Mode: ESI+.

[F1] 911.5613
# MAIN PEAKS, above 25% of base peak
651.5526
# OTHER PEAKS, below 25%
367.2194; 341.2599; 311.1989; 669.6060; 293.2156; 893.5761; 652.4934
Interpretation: A weak lead: PI 40:6, C49H83O13P, [M+H]+. A better scan would help confirm this. (p = 0.67). It comes off at 25.9 min.

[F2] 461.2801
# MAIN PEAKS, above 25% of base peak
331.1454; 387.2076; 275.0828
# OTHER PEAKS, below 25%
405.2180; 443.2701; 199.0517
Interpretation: Tentative formulas, best first: C27H42O4P+ (score 0.50, explains 100%); C29H37N2O3+ (score 0.28, explains 95%). The first would be C27H41O4P as [M+H]+. Assuming C27H42O4P+: main product ions: 405.2180 C23H34O4P+, 387.2076 C23H32O3P+, 331.1454 C19H24O3P+, 275.0828 C15H16O3P+. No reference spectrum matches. It comes off at 25.7 min.

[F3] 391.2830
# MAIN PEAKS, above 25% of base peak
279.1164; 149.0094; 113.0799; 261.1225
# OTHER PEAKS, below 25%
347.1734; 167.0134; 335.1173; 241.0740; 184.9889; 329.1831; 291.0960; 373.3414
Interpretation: Tentative composition C24H39O4+. A better scan would help confirm this. Much of the strong signal is not assigned to this ion. It comes off at 25.8 min.

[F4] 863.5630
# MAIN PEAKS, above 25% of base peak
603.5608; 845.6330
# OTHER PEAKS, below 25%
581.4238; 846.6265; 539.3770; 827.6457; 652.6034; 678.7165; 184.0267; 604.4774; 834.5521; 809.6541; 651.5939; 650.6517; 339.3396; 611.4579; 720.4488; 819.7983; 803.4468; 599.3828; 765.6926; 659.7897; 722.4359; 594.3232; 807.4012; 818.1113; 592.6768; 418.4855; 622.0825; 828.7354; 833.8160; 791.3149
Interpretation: Tentative composition C45H84O13P+. A better scan would help confirm this. (p = 0.73). It comes off at 25.9 min.
Fragment ions: 539.3770: C27H55O10+; 581.4238: C30H61O10+; 651.5939: C41H79O5+

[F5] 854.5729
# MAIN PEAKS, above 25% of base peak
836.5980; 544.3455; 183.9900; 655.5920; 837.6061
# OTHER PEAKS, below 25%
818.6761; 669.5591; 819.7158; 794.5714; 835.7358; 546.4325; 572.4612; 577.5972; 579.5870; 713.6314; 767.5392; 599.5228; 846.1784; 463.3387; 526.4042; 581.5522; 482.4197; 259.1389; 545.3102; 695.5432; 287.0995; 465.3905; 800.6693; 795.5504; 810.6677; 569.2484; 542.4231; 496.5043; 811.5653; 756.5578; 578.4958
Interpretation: Tentative composition C43H85NO13P+. A better scan would help confirm this. Much of the strong signal is not assigned to this ion. It comes off at 25.6 min.

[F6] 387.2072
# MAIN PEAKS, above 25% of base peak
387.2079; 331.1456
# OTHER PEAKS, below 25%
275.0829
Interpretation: Tentative composition C24H32ClO2+. A better scan would help confirm this. (p = 0.73). It comes off at 25.7 min.
Fragment ions: 275.0829: C16H16ClO2+; 331.1456: C20H24ClO2+ (C4H8 lost); 387.2079: C24H32ClO2+ precursor
Structure candidates for C24H31ClO2 [M+H]+, most likely first: CC(C)(C)C1=CC(=C2C=C(C(C)(C)C)C(=O)C(C(C)(C)C)=C2)C=C(Cl)C1=O, p=0.31; not listed, p=0.69

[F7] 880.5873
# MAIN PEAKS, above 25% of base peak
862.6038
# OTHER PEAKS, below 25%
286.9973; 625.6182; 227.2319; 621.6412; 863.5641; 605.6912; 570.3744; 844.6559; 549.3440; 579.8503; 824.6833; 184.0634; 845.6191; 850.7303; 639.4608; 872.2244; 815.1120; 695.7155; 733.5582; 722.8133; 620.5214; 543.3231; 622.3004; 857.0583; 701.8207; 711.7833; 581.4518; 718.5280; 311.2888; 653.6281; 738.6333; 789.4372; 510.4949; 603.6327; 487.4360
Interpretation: Tentative composition C45H87NO13P+. A better scan would help confirm this. Much of the strong signal is not assigned to this ion. It comes off at 25.9 min.

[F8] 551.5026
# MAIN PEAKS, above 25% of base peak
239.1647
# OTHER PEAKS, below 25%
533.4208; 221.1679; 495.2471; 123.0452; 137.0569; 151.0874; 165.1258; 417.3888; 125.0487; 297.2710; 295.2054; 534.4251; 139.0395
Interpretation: Composition C35H67O4+; not identified further. A better scan would help confirm this. (p = 0.98). It comes off at 25.6 min.
Fragment ions: 239.1647: C14H23O3+

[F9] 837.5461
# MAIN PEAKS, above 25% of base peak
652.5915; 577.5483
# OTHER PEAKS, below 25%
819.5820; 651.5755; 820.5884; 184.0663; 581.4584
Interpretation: Tentative composition C43H82O13P+. Another ion of the same compound would help confirm this. (p = 0.66). It comes off at 25.7 min.

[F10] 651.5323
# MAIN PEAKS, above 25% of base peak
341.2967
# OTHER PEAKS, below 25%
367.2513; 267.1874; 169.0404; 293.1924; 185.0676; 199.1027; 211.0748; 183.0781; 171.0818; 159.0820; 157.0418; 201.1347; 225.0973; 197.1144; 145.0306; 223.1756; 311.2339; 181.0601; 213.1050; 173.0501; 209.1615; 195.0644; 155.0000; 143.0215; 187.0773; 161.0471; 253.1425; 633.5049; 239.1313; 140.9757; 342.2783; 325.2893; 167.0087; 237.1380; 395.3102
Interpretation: Composition C43H71O4+; not identified further. A better scan would help confirm this. Much of the strong signal is not assigned to this ion. It comes off at 25.8 min.

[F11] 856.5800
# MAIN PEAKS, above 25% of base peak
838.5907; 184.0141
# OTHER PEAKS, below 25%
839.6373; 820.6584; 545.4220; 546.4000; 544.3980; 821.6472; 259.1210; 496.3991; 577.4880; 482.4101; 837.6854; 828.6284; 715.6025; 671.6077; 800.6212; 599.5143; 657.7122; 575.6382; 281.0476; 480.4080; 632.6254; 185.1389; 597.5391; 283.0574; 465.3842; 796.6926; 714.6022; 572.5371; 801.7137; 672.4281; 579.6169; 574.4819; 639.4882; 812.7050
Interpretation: Tentative composition C43H85NO13P+. The selected precursor is its M+2 isotope peak. It comes off at 25.8 min.

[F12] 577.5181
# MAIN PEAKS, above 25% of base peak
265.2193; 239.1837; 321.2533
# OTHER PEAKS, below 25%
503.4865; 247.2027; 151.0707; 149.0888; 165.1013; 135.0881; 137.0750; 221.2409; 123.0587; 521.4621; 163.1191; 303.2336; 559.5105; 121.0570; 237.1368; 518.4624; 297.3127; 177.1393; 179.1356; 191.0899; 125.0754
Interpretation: Composition C37H69O4+; not identified further. A better scan would help confirm this. Much of the strong signal is not assigned to this ion. It comes off at 25.6 min.

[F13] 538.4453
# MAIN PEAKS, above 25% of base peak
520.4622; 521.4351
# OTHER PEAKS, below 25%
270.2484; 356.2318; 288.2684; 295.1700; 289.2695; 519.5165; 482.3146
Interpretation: Tentative composition C32H60NO5+. A better scan would help confirm this. Much of the strong signal is not assigned to this ion. It comes off at 25.8 min.

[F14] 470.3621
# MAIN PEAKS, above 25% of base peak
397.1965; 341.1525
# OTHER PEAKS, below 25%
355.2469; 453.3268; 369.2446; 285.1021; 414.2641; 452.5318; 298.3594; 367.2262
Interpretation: Composition C30H48NO3+; not identified further. A better scan would help confirm this. Much of the strong signal is not assigned to this ion. It comes off at 25.9 min.

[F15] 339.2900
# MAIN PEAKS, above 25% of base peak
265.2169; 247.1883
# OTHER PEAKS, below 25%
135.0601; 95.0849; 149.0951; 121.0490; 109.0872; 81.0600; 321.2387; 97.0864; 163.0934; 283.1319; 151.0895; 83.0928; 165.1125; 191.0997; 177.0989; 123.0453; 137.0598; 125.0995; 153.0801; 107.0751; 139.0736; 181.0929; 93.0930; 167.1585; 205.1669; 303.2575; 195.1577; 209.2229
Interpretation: A weak lead: MG 18:1, C21H40O4, [M+H-H2O]+. A better scan would help confirm this. (p = 0.58). It comes off at 25.9 min.
Fragment ions: 95.0849: C7H11+; 137.0598: C8H9O2+; 149.0951: C10H13O+; 265.2169: C17H29O2+ (C4H10O lost)

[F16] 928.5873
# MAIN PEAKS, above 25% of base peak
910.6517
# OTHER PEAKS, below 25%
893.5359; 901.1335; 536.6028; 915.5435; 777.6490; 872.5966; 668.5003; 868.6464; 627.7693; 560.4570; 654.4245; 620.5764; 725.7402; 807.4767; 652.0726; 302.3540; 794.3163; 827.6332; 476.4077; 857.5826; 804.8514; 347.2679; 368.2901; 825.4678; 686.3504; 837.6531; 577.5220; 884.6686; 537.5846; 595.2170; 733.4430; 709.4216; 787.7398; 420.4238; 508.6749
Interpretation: Tentative composition C49H87NO13P+. A better scan would help confirm this. Much of the strong signal is not assigned to this ion. It comes off at 25.8 min.

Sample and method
Sample origin: Homo sapiens
Acquired on: LTQ Orbitrap Velos
Preparation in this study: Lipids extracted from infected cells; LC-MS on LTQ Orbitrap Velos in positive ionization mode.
Method: lipidomics, positive ionization, LTQ Orbitrap Velos
Treatment: mock infection
Strain: 2B4
Material: cells
Dose: MOI 5
Time: 72 h post-infection
Data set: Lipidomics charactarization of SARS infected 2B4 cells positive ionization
Tags: proteomics
